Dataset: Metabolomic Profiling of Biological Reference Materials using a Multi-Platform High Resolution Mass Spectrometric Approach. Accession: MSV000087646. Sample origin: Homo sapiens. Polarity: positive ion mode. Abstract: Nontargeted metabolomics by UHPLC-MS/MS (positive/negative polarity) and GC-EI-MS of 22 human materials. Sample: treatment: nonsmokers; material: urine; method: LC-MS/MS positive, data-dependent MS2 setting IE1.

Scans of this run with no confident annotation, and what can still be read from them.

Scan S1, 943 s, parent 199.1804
strong (>30%): 74.096 [C4H12N+] 199.180 [C11H23N2O+ (precursor)] 100.076 [C5H10NO+]
medium (5-30%): 158.153 [C9H20NO+] 181.115 157.198
weak (<5%): 53.898
Call: C11H23N2O+; most likely C11H22N2O as [M+H]+. No structure assigned.
Chance of each structure for C11H22N2O [M+H]+: 3-cyclohexyl-1,1-diethylurea, CCN(CC)C(=O)NC1CCCCC1 (0.19); something else (0.81)

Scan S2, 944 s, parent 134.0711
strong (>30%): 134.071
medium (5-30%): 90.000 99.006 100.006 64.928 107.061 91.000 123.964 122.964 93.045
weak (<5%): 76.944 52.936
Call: The ion is C7H8N3+. This ion alone may not settle the call.

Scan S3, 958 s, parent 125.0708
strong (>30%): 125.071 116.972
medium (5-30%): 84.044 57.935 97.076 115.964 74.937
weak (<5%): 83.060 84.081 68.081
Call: Tentative composition C6H9N2O+.

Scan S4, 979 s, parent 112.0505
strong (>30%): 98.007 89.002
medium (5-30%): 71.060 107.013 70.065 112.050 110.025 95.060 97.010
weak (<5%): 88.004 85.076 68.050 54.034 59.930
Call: Tentative composition C4H6N3O+. Some main peaks are unassigned, so the spectrum may be mixed.

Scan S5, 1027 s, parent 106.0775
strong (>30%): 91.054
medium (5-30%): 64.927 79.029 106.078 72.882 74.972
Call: Low-mass fragments fit 91.054 C7H7+. Possible markers: 91.054 (benzyl or tropylium).

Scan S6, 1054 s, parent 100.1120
strong (>30%): 83.085 [C6H11+] 100.112 [C6H14N+ (precursor)] 55.055 [C4H7+]
medium (5-30%): 82.065 72.081 [C4H10N+]
Call: C6H14N+; most likely C6H13N as [M+H]+. No structure assigned. Likely class: Organonitrogen compounds.
Chance of each structure for C6H13N [M+H]+: Cyclohexylamine, NC1CCCCC1 (0.12); 2,2,3,3-tetramethylaziridine, CC1(C)NC1(C)C (0.04); something else (0.84)

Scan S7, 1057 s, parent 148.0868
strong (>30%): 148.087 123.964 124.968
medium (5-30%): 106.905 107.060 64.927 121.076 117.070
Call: Reads as inorganic or metal-containing ion.

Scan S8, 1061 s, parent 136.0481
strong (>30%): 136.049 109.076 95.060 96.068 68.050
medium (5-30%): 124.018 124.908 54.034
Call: The ion is C4H7N3NaO+. This ion alone may not settle the call.

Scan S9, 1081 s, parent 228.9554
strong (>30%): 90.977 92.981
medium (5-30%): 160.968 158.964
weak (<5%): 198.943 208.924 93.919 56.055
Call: Reads as inorganic or metal-containing ion.

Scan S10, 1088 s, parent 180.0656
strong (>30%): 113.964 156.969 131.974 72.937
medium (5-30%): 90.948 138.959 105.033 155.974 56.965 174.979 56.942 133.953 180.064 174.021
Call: Reads as inorganic or metal-containing ion.

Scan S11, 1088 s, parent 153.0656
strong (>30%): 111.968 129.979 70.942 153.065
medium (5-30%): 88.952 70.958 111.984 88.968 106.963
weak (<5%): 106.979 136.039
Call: Tentative composition C7H9N2O2+. This spectrum alone may not be enough to confirm it. Some main peaks are unassigned, so the spectrum may be mixed.

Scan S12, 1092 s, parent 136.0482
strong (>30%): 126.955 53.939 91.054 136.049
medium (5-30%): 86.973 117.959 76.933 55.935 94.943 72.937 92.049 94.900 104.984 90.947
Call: No annotation.

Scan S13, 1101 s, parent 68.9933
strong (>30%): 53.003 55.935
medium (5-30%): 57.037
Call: Reads as inorganic or metal-containing ion. This scan alone may not settle the call.

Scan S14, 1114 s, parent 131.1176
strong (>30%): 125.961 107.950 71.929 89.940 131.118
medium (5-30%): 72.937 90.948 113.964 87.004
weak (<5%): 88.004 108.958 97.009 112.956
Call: The ion is C6H15N2O+. Some main peaks are unassigned, so the spectrum may be mixed.

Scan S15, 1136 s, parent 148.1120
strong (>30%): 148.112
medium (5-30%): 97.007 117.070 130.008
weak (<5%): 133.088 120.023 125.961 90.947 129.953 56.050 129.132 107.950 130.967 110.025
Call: Tentative composition C10H14N+.

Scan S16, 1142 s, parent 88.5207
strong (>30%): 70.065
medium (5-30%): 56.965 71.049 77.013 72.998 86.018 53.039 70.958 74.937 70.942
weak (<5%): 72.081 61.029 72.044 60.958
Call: Not annotated.

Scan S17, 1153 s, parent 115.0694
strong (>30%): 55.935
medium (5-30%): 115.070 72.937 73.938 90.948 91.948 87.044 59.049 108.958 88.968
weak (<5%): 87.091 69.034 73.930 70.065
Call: No annotation.

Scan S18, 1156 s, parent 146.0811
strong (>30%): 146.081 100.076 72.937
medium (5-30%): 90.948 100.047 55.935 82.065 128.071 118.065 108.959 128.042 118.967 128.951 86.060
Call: C6H12NO3+; most likely C6H11NO3 as [M+H]+. No structure assigned.

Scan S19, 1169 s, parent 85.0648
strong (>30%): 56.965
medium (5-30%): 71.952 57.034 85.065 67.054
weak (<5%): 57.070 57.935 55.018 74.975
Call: C5H9O+; most likely C5H8O as [M+H]+. No structure assigned.

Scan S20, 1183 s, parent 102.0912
strong (>30%): 102.091 [C5H12NO+ (precursor)] 97.008 60.045 [C2H6NO+]
medium (5-30%): 74.096 [C4H12N+] 87.068 61.040 85.028 58.065 [C3H8N+] 84.089 74.060 [C3H8NO+] 56.050 [C3H6N+] 78.997 84.044
weak (<5%): 56.058
Call: The ion is C5H12NO+.

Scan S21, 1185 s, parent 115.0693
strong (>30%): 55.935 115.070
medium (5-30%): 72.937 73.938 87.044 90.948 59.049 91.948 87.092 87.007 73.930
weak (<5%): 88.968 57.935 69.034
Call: Not annotated.

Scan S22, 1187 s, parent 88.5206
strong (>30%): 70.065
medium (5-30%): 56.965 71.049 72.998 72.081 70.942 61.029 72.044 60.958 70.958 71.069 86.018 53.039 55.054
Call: No annotation.

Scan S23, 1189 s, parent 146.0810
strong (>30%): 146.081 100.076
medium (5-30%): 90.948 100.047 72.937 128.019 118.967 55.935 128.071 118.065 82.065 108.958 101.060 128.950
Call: C6H12NO3+; most likely C6H11NO3 as [M+H]+. No structure assigned.

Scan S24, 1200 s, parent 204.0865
strong (>30%): 60.045 [C2H6NO+] 204.087 [C8H14NO5+ (precursor)]
medium (5-30%): 145.048 [C6H9O4+] 138.855 127.105 92.079 88.033
Call: Tentative composition C8H14NO5+.
